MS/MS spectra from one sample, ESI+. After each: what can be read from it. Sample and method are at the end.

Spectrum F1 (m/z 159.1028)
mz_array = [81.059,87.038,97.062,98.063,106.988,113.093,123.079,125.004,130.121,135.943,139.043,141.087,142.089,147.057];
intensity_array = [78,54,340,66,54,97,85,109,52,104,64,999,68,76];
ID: Ion formula probably C8H15O3+. A better scan would help confirm this. Much of the strong signal is not assigned to this ion. It comes off at 109 s.

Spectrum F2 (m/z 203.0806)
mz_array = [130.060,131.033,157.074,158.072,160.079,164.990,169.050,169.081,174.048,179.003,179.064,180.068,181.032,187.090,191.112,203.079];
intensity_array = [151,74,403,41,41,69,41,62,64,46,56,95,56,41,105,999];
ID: Mass differences fit CH2O2 to 157.074. Composition C11H11N2O2+; not identified further. A better scan would help confirm this. It comes off at 175 s.

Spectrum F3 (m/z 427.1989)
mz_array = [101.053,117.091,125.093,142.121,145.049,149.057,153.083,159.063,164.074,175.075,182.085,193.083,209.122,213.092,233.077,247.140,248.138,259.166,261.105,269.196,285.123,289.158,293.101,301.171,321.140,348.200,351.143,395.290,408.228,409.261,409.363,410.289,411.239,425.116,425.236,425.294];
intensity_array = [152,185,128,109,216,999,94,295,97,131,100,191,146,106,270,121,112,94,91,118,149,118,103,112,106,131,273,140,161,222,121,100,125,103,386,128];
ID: Ion formula probably C25H28N2NaO3+. Another ion of the same compound would help confirm this. (p = 0.88). It comes off at 218 s.

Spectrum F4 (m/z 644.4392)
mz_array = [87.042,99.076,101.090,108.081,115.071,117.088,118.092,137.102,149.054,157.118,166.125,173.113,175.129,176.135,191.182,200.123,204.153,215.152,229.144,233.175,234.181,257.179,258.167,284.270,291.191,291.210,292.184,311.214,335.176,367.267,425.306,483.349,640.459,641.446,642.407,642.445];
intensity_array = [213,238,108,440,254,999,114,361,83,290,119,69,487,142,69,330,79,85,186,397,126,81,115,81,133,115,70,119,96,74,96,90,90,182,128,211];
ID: Low-mass fragments fit 108.081 C7H10N+, 87.042 C4H7O2+. It comes off at 346 s.

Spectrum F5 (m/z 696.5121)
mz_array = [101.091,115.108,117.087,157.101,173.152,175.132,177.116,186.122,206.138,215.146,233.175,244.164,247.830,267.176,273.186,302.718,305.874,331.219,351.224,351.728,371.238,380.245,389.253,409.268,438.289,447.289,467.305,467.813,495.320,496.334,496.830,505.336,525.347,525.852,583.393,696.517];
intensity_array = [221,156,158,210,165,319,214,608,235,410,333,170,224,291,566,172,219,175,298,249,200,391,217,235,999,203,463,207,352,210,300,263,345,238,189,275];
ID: Low-mass fragments fit 157.101 C12H13+. It comes off at 407 s.

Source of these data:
Species: Homo sapiens
Instrument: maXis
Sample metadata: clinical group: healthy; material: skin
Dataset: DrugMetabolism
Keywords: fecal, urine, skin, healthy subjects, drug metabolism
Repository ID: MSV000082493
